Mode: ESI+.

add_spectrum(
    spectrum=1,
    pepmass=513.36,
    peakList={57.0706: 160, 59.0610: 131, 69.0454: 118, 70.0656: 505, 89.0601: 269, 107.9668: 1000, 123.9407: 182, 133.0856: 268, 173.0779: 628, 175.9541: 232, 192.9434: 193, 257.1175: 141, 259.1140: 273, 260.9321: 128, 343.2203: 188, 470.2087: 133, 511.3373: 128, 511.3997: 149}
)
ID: Fragments with one fitting formula: 89.0601 C4H9O2+, 70.0656 C4H8N+, 69.0454 C3H5N2+, 59.0610 C2H7N2+, 57.0706 C4H9+. Possible markers: 89.0601 (polyethylene glycol unit), 70.0656 (proline immonium). RT 19.6 min.

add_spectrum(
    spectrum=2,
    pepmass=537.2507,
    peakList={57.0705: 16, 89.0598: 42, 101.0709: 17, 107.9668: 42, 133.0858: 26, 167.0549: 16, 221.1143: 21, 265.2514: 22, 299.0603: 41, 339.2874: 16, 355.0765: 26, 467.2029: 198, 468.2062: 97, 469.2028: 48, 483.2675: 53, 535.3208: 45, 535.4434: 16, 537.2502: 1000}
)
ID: Fragments with one fitting formula: 101.0709 C4H9N2O+, 89.0598 C4H9O2+, 57.0705 C4H9+. Possible markers: 89.0598 (polyethylene glycol unit). RT 19.6 min.

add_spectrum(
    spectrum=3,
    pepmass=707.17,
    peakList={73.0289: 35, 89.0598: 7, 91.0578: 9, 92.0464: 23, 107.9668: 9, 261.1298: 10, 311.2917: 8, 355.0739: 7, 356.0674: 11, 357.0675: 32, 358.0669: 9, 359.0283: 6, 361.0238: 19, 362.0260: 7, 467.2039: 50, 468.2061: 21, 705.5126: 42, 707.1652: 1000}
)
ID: Fragments with one fitting formula: 89.0598 C4H9O2+, 73.0289 C3H5O2+. RT 19.6 min.

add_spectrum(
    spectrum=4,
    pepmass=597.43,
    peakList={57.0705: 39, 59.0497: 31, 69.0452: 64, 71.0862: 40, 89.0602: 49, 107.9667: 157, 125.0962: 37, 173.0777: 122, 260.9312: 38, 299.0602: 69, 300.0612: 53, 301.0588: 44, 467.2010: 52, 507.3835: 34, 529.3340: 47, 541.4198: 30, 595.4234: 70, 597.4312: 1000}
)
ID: Fragments with one fitting formula: 89.0602 C4H9O2+, 71.0862 C5H11+, 69.0452 C3H5N2+, 59.0497 C3H7O+, 57.0705 C4H9+. Possible markers: 89.0602 (polyethylene glycol unit). RT 19.6 min.

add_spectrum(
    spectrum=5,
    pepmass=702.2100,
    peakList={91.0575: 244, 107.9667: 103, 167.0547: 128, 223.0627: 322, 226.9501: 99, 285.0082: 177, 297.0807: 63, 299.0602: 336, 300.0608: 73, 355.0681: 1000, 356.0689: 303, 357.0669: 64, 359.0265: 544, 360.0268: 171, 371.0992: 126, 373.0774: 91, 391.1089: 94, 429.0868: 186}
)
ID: Likely siloxane background ion. Confidence 0.95. RT 19.7 min.

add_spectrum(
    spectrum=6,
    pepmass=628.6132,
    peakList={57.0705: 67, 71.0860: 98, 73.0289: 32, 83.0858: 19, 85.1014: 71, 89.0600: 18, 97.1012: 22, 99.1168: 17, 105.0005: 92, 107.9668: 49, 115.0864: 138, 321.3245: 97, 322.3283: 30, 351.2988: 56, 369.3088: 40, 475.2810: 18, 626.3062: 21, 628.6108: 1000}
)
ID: Fragments with one fitting formula: 115.0864 C5H11N2O+, 99.1168 C7H15+, 97.1012 C7H13+, 89.0600 C4H9O2+, 85.1014 C6H13+, 83.0858 C6H11+, 73.0289 C3H5O2+, 71.0860 C5H11+, 57.0705 C4H9+. RT 19.7 min.

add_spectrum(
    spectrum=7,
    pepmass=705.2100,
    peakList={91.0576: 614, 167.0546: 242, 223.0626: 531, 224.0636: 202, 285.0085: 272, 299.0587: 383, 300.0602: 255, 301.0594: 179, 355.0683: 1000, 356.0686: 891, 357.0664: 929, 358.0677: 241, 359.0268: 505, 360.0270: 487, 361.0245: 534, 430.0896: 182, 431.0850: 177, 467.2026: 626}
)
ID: Not annotated. RT 19.7 min.

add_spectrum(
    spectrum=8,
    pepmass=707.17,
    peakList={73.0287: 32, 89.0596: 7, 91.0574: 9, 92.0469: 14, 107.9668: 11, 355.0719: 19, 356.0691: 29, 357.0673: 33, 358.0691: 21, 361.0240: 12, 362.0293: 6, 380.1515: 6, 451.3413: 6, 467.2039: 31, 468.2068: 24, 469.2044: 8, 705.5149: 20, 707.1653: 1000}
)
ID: Fragments with one fitting formula: 89.0596 C4H9O2+, 73.0287 C3H5O2+. Possible markers: 89.0596 (polyethylene glycol unit). RT 19.7 min.

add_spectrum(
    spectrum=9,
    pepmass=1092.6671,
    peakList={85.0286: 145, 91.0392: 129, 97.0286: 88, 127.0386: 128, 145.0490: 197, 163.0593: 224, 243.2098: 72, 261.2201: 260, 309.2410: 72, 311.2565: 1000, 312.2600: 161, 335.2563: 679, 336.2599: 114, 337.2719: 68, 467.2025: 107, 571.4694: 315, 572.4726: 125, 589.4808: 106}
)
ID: Fragments with one fitting formula: 97.0286 C5H5O2+, 91.0392 C3H7O3+, 85.0286 C4H5O2+. RT 19.7 min.

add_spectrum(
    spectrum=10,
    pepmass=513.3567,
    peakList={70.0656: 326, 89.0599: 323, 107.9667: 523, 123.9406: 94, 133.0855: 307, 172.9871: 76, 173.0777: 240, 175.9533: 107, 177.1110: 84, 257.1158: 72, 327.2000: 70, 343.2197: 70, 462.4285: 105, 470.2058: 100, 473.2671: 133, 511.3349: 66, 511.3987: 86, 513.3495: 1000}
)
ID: Fragments with one fitting formula: 89.0599 C4H9O2+, 70.0656 C4H8N+. Possible markers: 89.0599 (polyethylene glycol unit), 70.0656 (proline immonium). RT 19.7 min.

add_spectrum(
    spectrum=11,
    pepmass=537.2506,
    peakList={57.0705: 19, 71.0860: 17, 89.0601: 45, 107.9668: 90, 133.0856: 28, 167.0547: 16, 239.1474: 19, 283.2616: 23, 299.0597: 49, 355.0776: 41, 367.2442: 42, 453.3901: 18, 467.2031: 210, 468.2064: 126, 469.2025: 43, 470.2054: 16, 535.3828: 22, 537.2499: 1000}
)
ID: Fragments with one fitting formula: 89.0601 C4H9O2+, 71.0860 C5H11+, 57.0705 C4H9+. Possible markers: 89.0601 (polyethylene glycol unit). RT 19.7 min.

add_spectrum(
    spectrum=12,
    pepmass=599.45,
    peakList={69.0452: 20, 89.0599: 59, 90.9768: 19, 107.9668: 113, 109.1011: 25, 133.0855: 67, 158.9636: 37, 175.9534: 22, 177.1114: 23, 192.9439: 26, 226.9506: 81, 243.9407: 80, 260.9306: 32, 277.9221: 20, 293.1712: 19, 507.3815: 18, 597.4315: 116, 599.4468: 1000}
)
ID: Fragments with one fitting formula: 109.1011 C8H13+, 89.0599 C4H9O2+, 69.0452 C3H5N2+. Possible markers: 89.0599 (polyethylene glycol unit). RT 19.7 min.

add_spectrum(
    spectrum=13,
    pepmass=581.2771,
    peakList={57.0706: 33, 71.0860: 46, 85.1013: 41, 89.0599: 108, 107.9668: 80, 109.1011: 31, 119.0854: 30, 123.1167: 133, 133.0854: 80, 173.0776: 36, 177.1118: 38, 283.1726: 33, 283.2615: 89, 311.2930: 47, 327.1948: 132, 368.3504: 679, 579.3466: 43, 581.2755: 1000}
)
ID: Fragments with one fitting formula: 123.1167 C9H15+, 89.0599 C4H9O2+, 85.1013 C6H13+, 71.0860 C5H11+. Possible markers: 89.0599 (polyethylene glycol unit). RT 19.8 min.

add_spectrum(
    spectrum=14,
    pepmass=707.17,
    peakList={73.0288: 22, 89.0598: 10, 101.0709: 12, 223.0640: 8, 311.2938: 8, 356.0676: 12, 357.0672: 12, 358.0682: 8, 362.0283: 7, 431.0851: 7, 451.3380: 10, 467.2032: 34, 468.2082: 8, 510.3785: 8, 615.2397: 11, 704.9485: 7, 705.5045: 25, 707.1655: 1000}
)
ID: Fragments with one fitting formula: 101.0709 C4H9N2O+, 89.0598 C4H9O2+, 73.0288 C3H5O2+. Possible markers: 89.0598 (polyethylene glycol unit). RT 19.8 min.

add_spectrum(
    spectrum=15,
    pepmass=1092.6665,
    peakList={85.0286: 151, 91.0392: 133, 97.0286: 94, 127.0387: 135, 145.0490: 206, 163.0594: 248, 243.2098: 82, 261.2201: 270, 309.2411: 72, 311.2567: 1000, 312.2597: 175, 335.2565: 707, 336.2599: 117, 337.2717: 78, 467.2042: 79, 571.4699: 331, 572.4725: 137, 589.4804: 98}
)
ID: Fragments with one fitting formula: 97.0286 C5H5O2+, 91.0392 C3H7O3+, 85.0286 C4H5O2+. RT 19.8 min.

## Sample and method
Sample origin: Nostoc punctiforme
MS platform: Q Exactive
Preparation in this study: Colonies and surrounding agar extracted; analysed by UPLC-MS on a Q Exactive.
Sample: genotype: wild type; strain: ATCC 29133 (PCC 73102); extract: colony and surrounding agar
Dataset: Nostoc punctiforme ATCC 29133
